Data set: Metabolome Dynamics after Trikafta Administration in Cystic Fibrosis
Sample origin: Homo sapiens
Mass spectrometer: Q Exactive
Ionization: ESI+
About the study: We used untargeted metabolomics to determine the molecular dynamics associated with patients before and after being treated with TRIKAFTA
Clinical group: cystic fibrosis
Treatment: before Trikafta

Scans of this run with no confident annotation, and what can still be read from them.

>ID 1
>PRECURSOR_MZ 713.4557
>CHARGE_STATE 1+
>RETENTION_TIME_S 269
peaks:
> 55.0545 48 "C4H7+"
> 69.0701 62 "C5H9+"
> 70.0650 126 "C4H8N+"
> 72.0807 591 "C4H10N+"
> 84.0443 174 "C4H6NO+"
> 86.0964 999 "C5H12N+"
> 101.0709 174 "C4H9N2O+"
> 110.0708 41 "C5H8N3+"
> 116.1191 39
> 120.0805 37
> 130.8630 43
> 131.1180 64 "C6H15N2O+"
> 143.1180 162 "C7H15N2O+"
> 155.0817 85 "C7H11N2O2+"
> 157.1332 92 "C8H17N2O+"
> 171.1129 162 "C8H15N2O2+"
> 172.1079 41 "C7H14N3O2+"
> 182.0920 46 "C8H12N3O2+"
> 200.1022 114 "C8H14N3O3+"
> 208.0965 46 "C11H14NO3+"
> 242.1490 70
> 274.0674 44
> 284.1974 78 "C14H26N3O3+"
> 299.1709 57
> 313.1857 125 "C13H29O8+"
> 412.2539 114 "C18H38NO9+"
> 430.2658 51 "C19H36N5O6+"
> 452.2484 53
> 469.2787 57
> 478.0434 59
> 483.2918 234 "C22H39N6O6+"
> 554.3603 55
> 582.3586 192
> 713.4547 78 "C33H61N8O9+ precursor"
//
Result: Ion formula probably C33H61N8O9+.

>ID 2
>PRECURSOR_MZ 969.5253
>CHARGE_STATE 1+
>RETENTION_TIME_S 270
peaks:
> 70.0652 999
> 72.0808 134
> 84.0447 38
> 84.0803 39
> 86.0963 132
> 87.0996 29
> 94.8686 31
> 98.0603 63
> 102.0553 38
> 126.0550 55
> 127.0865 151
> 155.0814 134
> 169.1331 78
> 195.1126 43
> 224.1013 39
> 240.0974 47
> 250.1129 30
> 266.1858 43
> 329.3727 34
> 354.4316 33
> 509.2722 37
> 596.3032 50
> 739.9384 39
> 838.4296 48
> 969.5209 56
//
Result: Fragments with one fitting formula: 155.0814 C7H11N2O2+, 127.0865 C6H11N2O+, 126.0550 C6H8NO2+, 98.0603 C5H8NO+, 86.0963 C5H12N+, 72.0808 C4H10N+, 70.0652 C4H8N+. Commonly read as 70.0652 (proline immonium), though other structures fit.

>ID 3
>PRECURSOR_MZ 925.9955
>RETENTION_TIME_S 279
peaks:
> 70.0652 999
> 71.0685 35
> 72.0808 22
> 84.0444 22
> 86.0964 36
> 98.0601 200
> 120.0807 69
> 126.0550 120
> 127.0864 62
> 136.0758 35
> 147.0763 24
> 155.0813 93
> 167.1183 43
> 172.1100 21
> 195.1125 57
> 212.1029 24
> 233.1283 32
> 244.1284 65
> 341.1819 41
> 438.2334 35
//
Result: Fragments with one fitting formula: 155.0813 C7H11N2O2+, 127.0864 C6H11N2O+, 126.0550 C6H8NO2+, 120.0807 C8H10N+, 98.0601 C5H8NO+, 70.0652 C4H8N+. Commonly read as 70.0652 (proline immonium), though other structures fit.

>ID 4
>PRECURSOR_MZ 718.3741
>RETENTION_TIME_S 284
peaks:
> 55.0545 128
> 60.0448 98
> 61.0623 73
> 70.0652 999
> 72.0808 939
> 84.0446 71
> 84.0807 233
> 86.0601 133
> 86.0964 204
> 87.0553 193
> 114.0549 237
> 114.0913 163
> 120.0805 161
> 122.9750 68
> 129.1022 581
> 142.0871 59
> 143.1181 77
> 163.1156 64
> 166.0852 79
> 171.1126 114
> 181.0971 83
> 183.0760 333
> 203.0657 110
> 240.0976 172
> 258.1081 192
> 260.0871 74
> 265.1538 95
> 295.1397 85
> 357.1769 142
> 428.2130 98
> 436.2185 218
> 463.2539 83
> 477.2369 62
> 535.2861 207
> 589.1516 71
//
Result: Fragments with one fitting formula: 171.1126 C8H15N2O2+, 143.1181 C7H15N2O+, 129.1022 C6H13N2O+, 120.0805 C8H10N+, 114.0913 C6H12NO+, 114.0549 C5H8NO2+, 87.0553 C3H7N2O+, 86.0964 C5H12N+, 86.0601 C4H8NO+, 84.0807 C5H10N+, 84.0446 C4H6NO+, 72.0808 C4H10N+, 70.0652 C4H8N+, 60.0448 C2H6NO+, 55.0545 C4H7+. Commonly read as 120.0805 (phenylalanine immonium), 86.0964 (leucine or isoleucine immonium), 84.0807 (lysine or pipecolate immonium), though other structures fit.

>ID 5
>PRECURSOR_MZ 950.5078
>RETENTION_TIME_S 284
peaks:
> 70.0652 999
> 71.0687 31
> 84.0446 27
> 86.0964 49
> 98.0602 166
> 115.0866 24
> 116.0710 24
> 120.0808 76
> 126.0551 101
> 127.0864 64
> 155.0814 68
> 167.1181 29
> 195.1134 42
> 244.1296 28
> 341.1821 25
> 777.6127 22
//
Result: Fragments with one fitting formula: 155.0814 C7H11N2O2+, 127.0864 C6H11N2O+, 126.0551 C6H8NO2+, 120.0808 C8H10N+, 98.0602 C5H8NO+, 70.0652 C4H8N+. Commonly read as 70.0652 (proline immonium), though other structures fit.

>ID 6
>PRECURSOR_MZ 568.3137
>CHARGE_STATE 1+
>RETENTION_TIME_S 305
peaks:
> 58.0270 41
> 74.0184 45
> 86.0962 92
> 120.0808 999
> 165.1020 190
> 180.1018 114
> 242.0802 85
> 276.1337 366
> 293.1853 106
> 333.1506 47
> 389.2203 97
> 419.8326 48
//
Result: Fragments with one fitting formula: 165.1020 C9H13N2O+, 120.0808 C8H10N+, 86.0962 C5H12N+. Commonly read as 120.0808 (phenylalanine immonium), though other structures fit.

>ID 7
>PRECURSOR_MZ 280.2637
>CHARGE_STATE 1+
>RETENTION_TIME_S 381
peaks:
> 55.0545 219 "C4H7+"
> 56.0497 182 "C3H6N+"
> 67.0543 82 "C5H7+"
> 69.0698 85 "C5H9+"
> 71.0926 57
> 81.0698 152 "C6H9+ loss of C12H25NO"
> 82.0650 104 "C5H8N+ loss of C13H26O"
> 95.0857 95 "C7H11+ loss of C11H23NO"
> 96.0808 72 "C6H10N+ loss of C12H24O"
> 109.1012 67 "C8H13+ loss of C10H21NO"
> 116.9939 60
> 149.0232 199
> 150.0266 232
> 198.2473 68
> 261.1814 72
> 262.2509 78
> 269.0279 67
> 280.2631 999 "C18H34NO+ precursor"
//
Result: The ion is C18H34NO+.

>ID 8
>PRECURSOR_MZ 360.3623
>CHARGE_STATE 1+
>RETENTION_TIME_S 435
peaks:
> 58.0654 97 "C3H8N+"
> 91.0541 89 "C7H7+"
> 117.0699 71 "C9H9+"
> 119.0856 999 "C9H11+"
> 240.2682 114 "C16H34N+ loss of C9H12"
> 360.3617 462 "C25H46N+ precursor"
//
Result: [M]+ of C25H46N; a weak lead is (4-ethylphenyl)methyl-dimethyl-tetradecylazanium, CCCCCCCCCCCCCC[N+](C)(C)Cc1ccc(CC)cc1 or something close to it. Class: Benzene and substituted derivatives.
Possible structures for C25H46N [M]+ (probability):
62% (4-ethylphenyl)methyl-dimethyl-tetradecylazanium, CCCCCCCCCCCCCC[N+](C)(C)Cc1ccc(CC)cc1
38% other

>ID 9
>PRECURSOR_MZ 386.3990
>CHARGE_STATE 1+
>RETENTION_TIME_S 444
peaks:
> 70.0648 72 "C4H8N+"
> 72.0808 287 "C4H10N+"
> 105.0695 75
> 206.1839 63
> 215.0477 68
> 236.8341 58
> 386.3987 999 "C24H52NO2+ precursor"
//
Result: Ion formula probably C24H52NO2+.
